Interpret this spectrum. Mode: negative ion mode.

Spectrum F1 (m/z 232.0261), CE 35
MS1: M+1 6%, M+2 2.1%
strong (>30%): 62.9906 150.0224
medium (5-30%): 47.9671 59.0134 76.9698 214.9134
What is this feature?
[M-H+HCOONa]- of C5H11NO3S, probably Methionine sulfoxide, C[S+]([O-])CCC(N)C(=O)O. Another ion of the same compound would help confirm this. RT = 8.4 min

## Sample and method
Sample origin: Homo sapiens
Instrument: Thermo Orbitrap Fusion Lumos Tribrid
Clinical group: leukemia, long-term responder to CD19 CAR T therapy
Treatment: CD19 CAR T cell therapy
Material: bone marrow serum
Method: HILIC negative
Time: day 28 after CAR T infusion
Run details: outcome: Long-term responders
Title: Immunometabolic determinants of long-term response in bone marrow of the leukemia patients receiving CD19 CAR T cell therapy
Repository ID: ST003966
